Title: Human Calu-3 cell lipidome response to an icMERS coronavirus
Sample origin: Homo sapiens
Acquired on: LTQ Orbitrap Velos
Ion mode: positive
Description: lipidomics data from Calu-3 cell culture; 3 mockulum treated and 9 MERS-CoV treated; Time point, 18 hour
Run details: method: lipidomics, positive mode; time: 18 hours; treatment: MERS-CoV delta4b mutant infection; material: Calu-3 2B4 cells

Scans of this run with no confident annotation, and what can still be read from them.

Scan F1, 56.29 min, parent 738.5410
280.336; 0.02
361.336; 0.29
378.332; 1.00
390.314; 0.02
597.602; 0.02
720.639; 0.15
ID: The ion is C42H77NO7P+. This scan alone may not settle the call. Much of the strong signal is not assigned to this ion.

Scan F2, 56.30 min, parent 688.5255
266.282; 0.02
325.283; 0.28
339.289; 0.10 <C21H39O3+>
350.256; 0.31
364.261; 1.00 <C18H39NO4P+>
378.266; 0.06 <C22H36NO4+>
670.584; 0.16
ID: Likely formula C38H74NO7P ([M+H]+, ion C38H75NO7P+). Class: Glycerophospholipids. This scan alone may not settle the call.

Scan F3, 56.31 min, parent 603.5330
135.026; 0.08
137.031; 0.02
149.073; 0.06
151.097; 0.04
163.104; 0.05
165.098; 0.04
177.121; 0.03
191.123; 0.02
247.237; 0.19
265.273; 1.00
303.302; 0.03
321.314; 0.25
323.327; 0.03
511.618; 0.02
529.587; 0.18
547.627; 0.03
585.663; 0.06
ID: Tentative composition C39H71O4+. Much of the strong signal is not assigned to this ion.

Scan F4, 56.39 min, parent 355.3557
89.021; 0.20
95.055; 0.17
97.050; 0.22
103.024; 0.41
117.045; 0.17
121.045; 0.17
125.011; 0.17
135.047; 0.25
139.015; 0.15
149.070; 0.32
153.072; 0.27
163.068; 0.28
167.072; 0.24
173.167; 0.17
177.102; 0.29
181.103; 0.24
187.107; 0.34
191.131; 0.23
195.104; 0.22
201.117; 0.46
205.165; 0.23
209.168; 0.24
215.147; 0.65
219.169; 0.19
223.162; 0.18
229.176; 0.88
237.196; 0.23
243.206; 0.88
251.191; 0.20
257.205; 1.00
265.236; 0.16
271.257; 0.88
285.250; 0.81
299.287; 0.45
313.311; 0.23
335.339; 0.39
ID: The ion is C23H47O2+. This scan alone may not settle the call. Much of the strong signal is not assigned to this ion.

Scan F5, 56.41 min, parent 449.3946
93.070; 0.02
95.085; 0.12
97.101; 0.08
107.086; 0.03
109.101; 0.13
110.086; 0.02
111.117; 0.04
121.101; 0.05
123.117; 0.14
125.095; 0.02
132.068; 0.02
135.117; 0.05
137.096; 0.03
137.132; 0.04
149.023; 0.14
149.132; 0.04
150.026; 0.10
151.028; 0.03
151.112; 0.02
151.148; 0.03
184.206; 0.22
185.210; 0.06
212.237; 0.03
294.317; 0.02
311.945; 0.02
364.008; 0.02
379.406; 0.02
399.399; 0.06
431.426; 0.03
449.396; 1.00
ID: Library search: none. No formula scored well. Low-mass fragments fit 151.148 C11H19+, 151.112 C10H15O+, 149.132 C11H17+, 137.132 C10H17+, 137.096 C9H13O+, 135.117 C10H15+, 123.117 C9H15+, 121.101 C9H13+, 111.117 C8H15+, 109.101 C8H13+, 107.086 C8H11+, 97.101 C7H13+, 95.085 C7H11+, 93.070 C7H9+.

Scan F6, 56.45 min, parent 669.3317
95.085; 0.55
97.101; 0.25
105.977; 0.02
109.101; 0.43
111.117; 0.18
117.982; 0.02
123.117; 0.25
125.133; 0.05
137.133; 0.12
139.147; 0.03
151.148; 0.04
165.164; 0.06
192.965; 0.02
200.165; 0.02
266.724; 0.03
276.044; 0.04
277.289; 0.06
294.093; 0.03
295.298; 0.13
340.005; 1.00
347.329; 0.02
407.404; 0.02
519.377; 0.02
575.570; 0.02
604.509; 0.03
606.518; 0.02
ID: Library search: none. No formula scored well. Low-mass fragments fit 165.164 C12H21+, 137.133 C10H17+, 123.117 C9H15+, 111.117 C8H15+, 109.101 C8H13+, 97.101 C7H13+, 95.085 C7H11+.

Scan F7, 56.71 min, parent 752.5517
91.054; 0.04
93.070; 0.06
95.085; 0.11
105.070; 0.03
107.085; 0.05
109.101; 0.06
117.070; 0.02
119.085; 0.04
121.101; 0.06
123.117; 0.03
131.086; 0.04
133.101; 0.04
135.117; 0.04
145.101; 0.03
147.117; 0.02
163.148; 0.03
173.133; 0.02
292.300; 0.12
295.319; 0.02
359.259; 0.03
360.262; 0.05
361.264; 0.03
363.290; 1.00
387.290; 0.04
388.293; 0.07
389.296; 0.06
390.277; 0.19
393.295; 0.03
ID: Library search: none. No formula scored well. Low-mass fragments fit 121.101 C9H13+, 109.101 C8H13+, 107.085 C8H11+, 95.085 C7H11+, 93.070 C7H9+.

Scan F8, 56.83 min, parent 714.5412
95.085; 0.06 <C7H11+>
97.101; 0.04 <C7H13+>
109.101; 0.04 <C8H13+>
111.117; 0.02
121.101; 0.04 <C9H13+>
123.117; 0.02
135.117; 0.05 <C10H15+>
149.133; 0.03
251.237; 0.02
265.253; 0.02
278.284; 0.05 <C19H36N+>
280.300; 0.02
292.299; 0.06 <C20H38N+>
311.259; 0.03
325.274; 1.00 <C20H37O3+>
337.274; 0.30 <C21H37O3+>
339.289; 0.69 <C21H39O3+>
351.289; 0.18 <C22H39O3+>
364.262; 0.03
376.261; 0.10 <C19H39NO4P+>
378.277; 0.05 <C19H41NO4P+>
390.277; 0.15 <C20H41NO4P+>
ID: Likely formula C40H76NO7P ([M+H]+, ion C40H77NO7P+).

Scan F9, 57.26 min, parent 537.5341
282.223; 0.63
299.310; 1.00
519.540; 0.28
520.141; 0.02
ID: Tentative composition C34H69N2O2+. This scan alone may not settle the call. Much of the strong signal is not assigned to this ion.

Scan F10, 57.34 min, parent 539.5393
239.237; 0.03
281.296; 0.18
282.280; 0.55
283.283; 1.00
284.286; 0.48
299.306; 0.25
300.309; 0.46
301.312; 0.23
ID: Tentative composition C34H69N2O2+. The selected precursor is its M+2 isotope peak.

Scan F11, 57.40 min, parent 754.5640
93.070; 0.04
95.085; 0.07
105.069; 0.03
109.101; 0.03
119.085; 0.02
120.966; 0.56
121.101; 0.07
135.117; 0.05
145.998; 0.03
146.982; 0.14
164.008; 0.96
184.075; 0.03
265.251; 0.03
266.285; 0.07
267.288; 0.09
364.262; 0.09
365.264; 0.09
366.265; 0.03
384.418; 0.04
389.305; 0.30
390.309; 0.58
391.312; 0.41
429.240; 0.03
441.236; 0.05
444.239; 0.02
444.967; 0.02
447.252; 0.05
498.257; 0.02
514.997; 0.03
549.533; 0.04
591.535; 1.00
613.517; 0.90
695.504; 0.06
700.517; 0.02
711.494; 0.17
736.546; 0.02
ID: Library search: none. No formula scored well. Low-mass fragments fit 121.101 C9H13+, 95.085 C7H11+.

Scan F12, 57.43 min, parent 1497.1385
106.042; 0.05
124.999; 0.07 <C2H6O4P+>
134.048; 0.04
184.073; 1.00 <C5H15NO4P+>
185.077; 0.27
186.078; 0.11
222.868; 0.03
313.053; 0.04
384.814; 0.04
491.380; 0.04
498.869; 0.04
646.620; 0.04
696.934; 0.05
710.677; 0.04
824.898; 0.04
1059.623; 0.04
1200.893; 0.05
ID: Tentative composition C82H164NO17P2+. This scan alone may not settle the call.

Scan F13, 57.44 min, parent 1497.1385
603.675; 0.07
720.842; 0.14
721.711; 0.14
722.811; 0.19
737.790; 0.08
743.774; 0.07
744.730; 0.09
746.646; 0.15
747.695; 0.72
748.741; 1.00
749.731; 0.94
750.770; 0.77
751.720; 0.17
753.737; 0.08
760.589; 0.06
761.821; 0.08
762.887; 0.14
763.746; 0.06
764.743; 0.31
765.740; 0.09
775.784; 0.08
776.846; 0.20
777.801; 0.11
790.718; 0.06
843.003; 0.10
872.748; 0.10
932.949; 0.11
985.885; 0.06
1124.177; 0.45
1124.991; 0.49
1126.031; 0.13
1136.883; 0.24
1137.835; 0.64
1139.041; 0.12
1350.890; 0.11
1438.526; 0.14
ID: Tentative composition C82H164NO17P2+. This scan alone may not settle the call.

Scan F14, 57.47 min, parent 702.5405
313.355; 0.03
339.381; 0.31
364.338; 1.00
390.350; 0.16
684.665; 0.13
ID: The ion is C39H77NO7P+. This scan alone may not settle the call. Much of the strong signal is not assigned to this ion.

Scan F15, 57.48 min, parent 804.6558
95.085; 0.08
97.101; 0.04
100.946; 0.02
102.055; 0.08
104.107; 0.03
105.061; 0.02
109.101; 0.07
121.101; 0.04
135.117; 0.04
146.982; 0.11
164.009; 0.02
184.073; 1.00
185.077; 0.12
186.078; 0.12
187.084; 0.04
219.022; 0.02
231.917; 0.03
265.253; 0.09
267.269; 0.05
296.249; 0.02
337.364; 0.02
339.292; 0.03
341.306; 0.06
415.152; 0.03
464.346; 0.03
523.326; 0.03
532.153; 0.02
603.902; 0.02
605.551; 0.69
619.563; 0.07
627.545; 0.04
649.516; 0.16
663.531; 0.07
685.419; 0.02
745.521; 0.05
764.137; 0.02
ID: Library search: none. No formula scored well. Low-mass fragments fit 109.101 C8H13+, 102.055 C4H8NO2+, 95.085 C7H11+.

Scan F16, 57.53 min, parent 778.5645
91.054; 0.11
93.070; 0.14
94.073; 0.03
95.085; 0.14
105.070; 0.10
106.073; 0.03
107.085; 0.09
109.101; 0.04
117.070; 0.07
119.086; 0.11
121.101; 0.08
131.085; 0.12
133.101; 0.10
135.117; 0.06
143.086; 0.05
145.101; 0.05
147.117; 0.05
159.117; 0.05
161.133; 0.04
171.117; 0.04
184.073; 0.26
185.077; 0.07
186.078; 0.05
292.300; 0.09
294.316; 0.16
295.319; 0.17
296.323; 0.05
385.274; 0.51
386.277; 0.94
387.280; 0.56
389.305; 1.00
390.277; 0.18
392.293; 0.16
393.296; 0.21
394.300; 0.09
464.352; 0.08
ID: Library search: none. No formula scored well. Low-mass fragments fit 145.101 C11H13+, 135.117 C10H15+, 133.101 C10H13+, 131.085 C10H11+, 121.101 C9H13+, 119.086 C9H11+, 117.070 C9H9+, 107.085 C8H11+, 105.070 C8H9+, 95.085 C7H11+, 93.070 C7H9+, 91.054 C7H7+.
